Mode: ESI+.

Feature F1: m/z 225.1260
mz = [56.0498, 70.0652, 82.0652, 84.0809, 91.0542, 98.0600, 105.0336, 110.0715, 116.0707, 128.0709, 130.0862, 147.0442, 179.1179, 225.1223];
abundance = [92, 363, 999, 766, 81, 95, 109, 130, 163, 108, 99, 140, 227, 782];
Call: By mass alone: 91.0542 C7H7+. Formula: undetermined. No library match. Retention time: 63 s.

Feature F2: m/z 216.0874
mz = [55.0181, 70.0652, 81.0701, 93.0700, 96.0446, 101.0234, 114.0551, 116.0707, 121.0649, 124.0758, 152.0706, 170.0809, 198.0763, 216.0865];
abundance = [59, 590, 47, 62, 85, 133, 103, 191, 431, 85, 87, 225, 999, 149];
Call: [M+H]+ of C9H13NO5, probably Succinyl-L-proline, O=C(O)CCC(=O)N1CCCC1C(=O)O. Class: Carboxylic acids and derivatives. Retention time: 132 s.
Peak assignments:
  55.0181 C3H3O+
  70.0652 C4H8N+ pyrrolinium (proline/pyrrolidine immonium)
  81.0701 C6H9+
  93.0700 C7H9+
  96.0446 C5H6NO+
  101.0234 C4H5O3+ (piece *C(=O)CCC(=O)O)
  114.0551 C5H8NO2+ (piece *N1CCCC1C(=O)O)
  116.0707 C5H10NO2+ (piece *N1CCCC1C(=O)O)
  121.0649 C8H9O+ loss of CH5NO4
  124.0758 C7H10NO+ loss of C2H4O4
  152.0706 C8H10NO2+ loss of CH2O2 + H2O
  170.0809 C8H12NO3+ loss of CH2O2
  198.0763 C9H12NO4+ loss of H2O
  216.0865 precursor
Candidates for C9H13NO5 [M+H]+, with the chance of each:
  Succinyl-L-proline, O=C(O)CCC(=O)N1CCCC1C(=O)O 0.75
  none of these 0.25

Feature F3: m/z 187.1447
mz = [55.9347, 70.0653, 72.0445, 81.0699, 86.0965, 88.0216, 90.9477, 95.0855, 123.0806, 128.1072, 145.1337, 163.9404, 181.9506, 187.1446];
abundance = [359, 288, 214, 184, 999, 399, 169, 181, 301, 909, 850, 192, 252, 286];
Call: [M+H]+ of C9H18N2O2, probably N-(5-acetamidopentyl)acetamide, CC(=O)NCCCCCNC(C)=O. Class: Carboxylic acids and derivatives. Retention time: 150 s.
Peak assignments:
  70.0653 C4H8N+
  72.0445 C3H6NO+
  81.0699 C6H9+
  86.0965 C5H12N+
  95.0855 C7H11+ loss of C2H8N2O2
  123.0806 C8H11O+ loss of CH8N2O
  128.1072 C7H14NO+ (piece *CCCCCNC(C)=O)
  145.1337 C7H17N2O+ loss of C2H2O
  187.1446 precursor
Candidates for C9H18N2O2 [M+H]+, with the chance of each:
  N-(5-acetamidopentyl)acetamide, CC(=O)NCCCCCNC(C)=O 0.73
  none of these 0.27

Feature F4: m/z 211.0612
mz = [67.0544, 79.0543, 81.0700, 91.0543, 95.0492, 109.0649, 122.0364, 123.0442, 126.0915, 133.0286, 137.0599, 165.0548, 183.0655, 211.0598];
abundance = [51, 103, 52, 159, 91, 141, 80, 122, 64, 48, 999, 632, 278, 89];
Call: Ion C10H11O5+, likely [M+H]+ of C10H10O5; structure open. Retention time: 208 s.
Peak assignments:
  67.0544 C5H7+
  79.0543 C6H7+
  81.0700 C6H9+
  91.0543 C7H7+
  95.0492 C6H7O+
  109.0649 C7H9O+
  123.0442 C7H7O2+ loss of C3H4O3
  133.0286 C8H5O2+ loss of C2H6O3
  137.0599 C8H9O2+ loss of C2H2O3
  165.0548 C9H9O3+ loss of CH2O2
  183.0655 C9H11O4+ loss of CO
  211.0598 precursor

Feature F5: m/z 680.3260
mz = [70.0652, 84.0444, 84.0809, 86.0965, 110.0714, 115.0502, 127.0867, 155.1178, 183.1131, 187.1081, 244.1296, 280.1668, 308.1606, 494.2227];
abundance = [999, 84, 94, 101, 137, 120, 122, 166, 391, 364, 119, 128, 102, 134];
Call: Ion C30H46N7O11+, likely [M+H]+ of C30H45N7O11; structure open. Class: Polypeptides. Retention time: 220 s.
Peak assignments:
  70.0652 C4H8N+
  84.0444 C4H6NO+
  84.0809 C5H10N+
  86.0965 C5H12N+
  110.0714 C5H8N3+
  115.0502 C4H7N2O2+
  127.0867 C6H11N2O+
  155.1178 C8H15N2O+
  183.1131 C9H15N2O2+
  187.1081 C8H15N2O3+
  244.1296 C10H18N3O4+
  280.1668 C14H22N3O3+
  308.1606 C15H22N3O4+

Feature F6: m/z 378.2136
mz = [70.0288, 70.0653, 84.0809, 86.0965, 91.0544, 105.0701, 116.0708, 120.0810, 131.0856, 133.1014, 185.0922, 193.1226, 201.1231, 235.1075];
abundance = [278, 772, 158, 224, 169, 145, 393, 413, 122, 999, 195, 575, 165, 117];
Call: Tentative composition C17H32NO8+. This spectrum alone may not be enough to confirm it. Retention time: 225 s.
Peak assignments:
  91.0544 C7H7+
  105.0701 C8H9+
  131.0856 C10H11+
  133.1014 C10H13+
  193.1226 C12H17O2+

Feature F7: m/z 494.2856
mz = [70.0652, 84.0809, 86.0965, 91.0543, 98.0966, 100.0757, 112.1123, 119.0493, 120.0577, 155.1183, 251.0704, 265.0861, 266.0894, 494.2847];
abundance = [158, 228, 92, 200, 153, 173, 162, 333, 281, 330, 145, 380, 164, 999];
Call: By mass alone: 155.1183 C8H15N2O+, 112.1123 C7H14N+, 100.0757 C5H10NO+, 98.0966 C6H12N+, 91.0543 C7H7+, 86.0965 C5H12N+, 84.0809 C5H10N+, 70.0652 C4H8N+. Formula: undetermined. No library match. Retention time: 226 s.

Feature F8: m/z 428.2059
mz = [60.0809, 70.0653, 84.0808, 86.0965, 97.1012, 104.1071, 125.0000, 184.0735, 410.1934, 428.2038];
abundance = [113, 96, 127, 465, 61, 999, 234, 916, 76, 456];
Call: Probably LPC 9:1;O2, C17H34NO9P, as [M+H]+. Retention time: 230 s.
Peak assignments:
  60.0809 C3H10N+
  70.0653 C4H8N+
  84.0808 C5H10N+
  86.0965 C5H12N+
  97.1012 C7H13+
  104.1071 C5H14NO+
  125.0000 C2H6O4P+
  184.0735 C5H15NO4P+
  410.1934 C17H33NO8P+ loss of H2O
  428.2038 precursor

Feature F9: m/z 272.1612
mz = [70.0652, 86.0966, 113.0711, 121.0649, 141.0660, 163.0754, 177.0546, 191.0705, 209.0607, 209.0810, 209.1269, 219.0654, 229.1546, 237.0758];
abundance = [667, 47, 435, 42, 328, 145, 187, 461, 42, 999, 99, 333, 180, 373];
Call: Ion C12H22N3O4+, likely [M+H]+ of C12H21N3O4; structure open. Retention time: 234 s.

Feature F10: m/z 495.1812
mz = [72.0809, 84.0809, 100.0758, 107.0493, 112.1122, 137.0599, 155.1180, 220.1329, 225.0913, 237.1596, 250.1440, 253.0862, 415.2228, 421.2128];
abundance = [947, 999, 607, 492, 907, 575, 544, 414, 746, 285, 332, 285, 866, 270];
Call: Losses from the precursor: SO3 to 415.2228. By mass alone: 155.1180 C8H15N2O+, 112.1122 C7H14N+, 107.0493 C7H7O+, 100.0758 C5H10NO+, 84.0809 C5H10N+, 72.0809 C4H10N+. Tentative formulas, best first: C23H31N2O8S+ 0.37. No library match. Retention time: 248 s.

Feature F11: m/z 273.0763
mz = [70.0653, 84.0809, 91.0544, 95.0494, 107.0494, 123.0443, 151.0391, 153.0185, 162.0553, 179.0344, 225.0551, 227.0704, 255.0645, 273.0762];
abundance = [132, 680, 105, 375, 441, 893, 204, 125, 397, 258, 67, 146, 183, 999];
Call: Losses from the precursor: H2O to 255.0645, CH2O2 to 227.0704. By mass alone: 123.0443 C7H7O2+, 107.0494 C7H7O+, 95.0494 C6H7O+, 91.0544 C7H7+, 84.0809 C5H10N+, 70.0653 C4H8N+. Formula: undetermined. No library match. Retention time: 253 s.

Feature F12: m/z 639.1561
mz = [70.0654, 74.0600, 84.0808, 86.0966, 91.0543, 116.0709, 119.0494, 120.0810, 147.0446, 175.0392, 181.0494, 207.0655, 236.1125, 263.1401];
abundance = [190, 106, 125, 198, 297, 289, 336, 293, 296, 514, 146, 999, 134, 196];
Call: By mass alone: 120.0810 C8H10N+, 116.0709 C5H10NO2+, 91.0543 C7H7+, 86.0966 C5H12N+, 84.0808 C5H10N+, 74.0600 C3H8NO+, 70.0654 C4H8N+. Formula: undetermined. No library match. Retention time: 260 s.

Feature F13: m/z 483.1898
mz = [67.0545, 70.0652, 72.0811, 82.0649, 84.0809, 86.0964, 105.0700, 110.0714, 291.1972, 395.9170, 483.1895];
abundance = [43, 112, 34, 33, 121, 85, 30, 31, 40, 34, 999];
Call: By mass alone: 110.0714 C5H8N3+, 105.0700 C8H9+, 86.0964 C5H12N+, 84.0809 C5H10N+, 82.0649 C5H8N+, 72.0811 C4H10N+, 70.0652 C4H8N+, 67.0545 C5H7+. Formula: undetermined. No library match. Retention time: 270 s.

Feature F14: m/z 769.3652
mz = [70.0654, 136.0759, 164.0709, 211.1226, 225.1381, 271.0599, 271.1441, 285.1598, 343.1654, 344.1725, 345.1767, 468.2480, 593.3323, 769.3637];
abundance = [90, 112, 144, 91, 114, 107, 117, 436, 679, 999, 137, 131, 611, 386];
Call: Losses from the precursor: C6H8O6 to 593.3323. By mass alone: 136.0759 C8H10NO+, 70.0654 C4H8N+. Formula: undetermined. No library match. Retention time: 277 s.

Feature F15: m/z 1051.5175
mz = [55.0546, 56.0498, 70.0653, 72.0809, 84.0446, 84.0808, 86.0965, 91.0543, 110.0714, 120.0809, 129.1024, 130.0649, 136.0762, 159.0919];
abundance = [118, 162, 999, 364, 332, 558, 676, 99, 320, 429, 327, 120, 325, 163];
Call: By mass alone: 159.0919 C10H11N2+, 136.0762 C8H10NO+, 130.0649 C9H8N+, 129.1024 C6H13N2O+, 120.0809 C8H10N+, 110.0714 C5H8N3+, 91.0543 C7H7+, 86.0965 C5H12N+, 84.0808 C5H10N+, 84.0446 C4H6NO+, 72.0809 C4H10N+, 70.0653 C4H8N+, 56.0498 C3H6N+, 55.0546 C4H7+. Formula: undetermined. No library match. Retention time: 307 s.

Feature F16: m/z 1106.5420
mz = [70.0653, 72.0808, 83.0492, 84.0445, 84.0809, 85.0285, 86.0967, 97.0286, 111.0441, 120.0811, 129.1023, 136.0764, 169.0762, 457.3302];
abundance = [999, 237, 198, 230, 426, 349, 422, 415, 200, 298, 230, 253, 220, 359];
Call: Tentative composition C52H84NO24+. Retention time: 314 s.
Peak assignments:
  83.0492 C5H7O+
  85.0285 C4H5O2+
  97.0286 C5H5O2+
  111.0441 C6H7O2+
  457.3302 C29H45O4+

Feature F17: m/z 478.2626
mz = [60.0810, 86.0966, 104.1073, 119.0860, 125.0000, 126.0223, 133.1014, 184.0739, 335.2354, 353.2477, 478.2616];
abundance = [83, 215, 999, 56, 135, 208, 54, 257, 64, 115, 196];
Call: [M+H-2H2O]+ of C26H43NO7S; a weak lead is CC(CCC(=O)NCCS(=O)(=O)O)C1CCC2C3C(O)CC4CC(=O)CCC4(C)C3CC(O)C12C or something close to it. Retention time: 315 s.
Peak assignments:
  60.0810 C3H10N+
  86.0966 C5H12N+
  104.1073 C5H14NO+
  119.0860 C9H11+
  126.0223 C2H8NO3S+
  133.1014 C10H13+
  184.0739 C9H12O4+•
  353.2477 C24H33O2+
  478.2616 precursor

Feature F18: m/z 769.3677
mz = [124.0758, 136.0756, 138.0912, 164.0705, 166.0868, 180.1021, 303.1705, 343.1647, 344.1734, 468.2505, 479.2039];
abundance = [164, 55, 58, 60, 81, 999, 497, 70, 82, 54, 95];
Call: Tentative composition C39H53N4O12+. Retention time: 323 s.
Peak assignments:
  124.0758 C7H10NO+
  136.0756 C8H10NO+
  138.0912 C8H12NO+
  164.0705 C9H10NO2+
  166.0868 C9H12NO2+
  180.1021 C10H14NO2+
  303.1705 C17H23N2O3+
  343.1647 C19H23N2O4+
  468.2505 C26H34N3O5+
  479.2039 C23H31N2O9+

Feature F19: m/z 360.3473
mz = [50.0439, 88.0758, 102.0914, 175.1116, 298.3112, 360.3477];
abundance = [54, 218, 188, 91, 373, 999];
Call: Ion C21H46NO3+, likely [M+H]+ of C21H45NO3; structure open. Class: Organonitrogen compounds. This scan alone may not settle the call. Retention time: 394 s.
Peak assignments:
  88.0758 C4H10NO+
  102.0914 C5H12NO+
  298.3112 C19H40NO+ loss of C2H6O2
  360.3477 precursor
Candidates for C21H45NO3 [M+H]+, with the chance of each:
  CCCCCCCCCCCCCCCN(CCO)CCOCCO (in silico) 0.18
  none of these 0.82

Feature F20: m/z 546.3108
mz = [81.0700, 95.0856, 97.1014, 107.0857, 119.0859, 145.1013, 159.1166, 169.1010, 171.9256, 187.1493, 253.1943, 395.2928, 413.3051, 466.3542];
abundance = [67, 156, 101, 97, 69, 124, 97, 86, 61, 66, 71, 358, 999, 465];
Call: Ion formula C27H48NO8S+; adduct and structure open. Retention time: 409 s.

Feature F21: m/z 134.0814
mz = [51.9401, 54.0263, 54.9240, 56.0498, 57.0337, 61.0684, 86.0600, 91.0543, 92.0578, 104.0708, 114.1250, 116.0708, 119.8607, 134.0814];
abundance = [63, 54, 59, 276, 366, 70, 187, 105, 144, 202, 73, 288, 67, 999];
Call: Ion C5H12NO3+, likely [M+H]+ of C5H11NO3; structure open. Retention time: 494 s.
Peak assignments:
  56.0498 C3H6N+ loss of C2H6O3
  57.0337 C3H5O+ loss of C2H7NO2
  86.0600 C4H8NO+ loss of CH4O2
  104.0708 C4H10NO2+ loss of CH2O
  116.0708 C5H10NO2+ loss of H2O
  134.0814 precursor
Candidates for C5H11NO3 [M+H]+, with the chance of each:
  [4-(hydroxymethyl)-1,3-oxazolidin-4-yl]methanol, OCC1(CO)COCN1 0.30
  6-amino-1,3-dioxepan-5-ol, NC1COCOCC1O 0.05
  none of these 0.65

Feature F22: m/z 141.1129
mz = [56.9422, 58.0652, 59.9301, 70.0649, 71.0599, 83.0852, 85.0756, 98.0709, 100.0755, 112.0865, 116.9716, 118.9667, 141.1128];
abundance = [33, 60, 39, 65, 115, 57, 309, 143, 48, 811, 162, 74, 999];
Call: By mass alone: 112.0865 C5H10N3+, 100.0755 C5H10NO+, 98.0709 C4H8N3+, 85.0756 C4H9N2+, 83.0852 C6H11+, 71.0599 C3H7N2+, 70.0649 C4H8N+, 58.0652 C3H8N+. Formula: undetermined. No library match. Retention time: 498 s.

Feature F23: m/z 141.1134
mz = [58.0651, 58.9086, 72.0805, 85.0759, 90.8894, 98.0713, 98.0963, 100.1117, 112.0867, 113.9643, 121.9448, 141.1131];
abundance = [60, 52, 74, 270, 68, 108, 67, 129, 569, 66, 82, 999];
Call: [M+H]+ of C6H12N4, probably Methenamine, C1N2CN3CN1CN(C2)C3. Class: Diazinanes. Retention time: 597 s.
Peak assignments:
  58.0651 C3H8N+ loss of C3H5N3
  72.0805 C4H10N+ loss of C2H3N3
  85.0759 C4H9N2+ loss of C2H4N2
  98.0713 C4H8N3+ loss of C2H5N
  112.0867 C5H10N3+ loss of CH3N
  141.1131 precursor
Candidates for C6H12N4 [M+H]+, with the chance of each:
  Methenamine, C1N2CN3CN1CN(C2)C3 0.85
  none of these 0.15

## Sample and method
Organism: Mus musculus
Acquired on: Q Exactive
Method: Q Exactive
Strain: C57BL/6J
Material: feces
Study: Hyperglycemic Gut Antibiotic Resilience
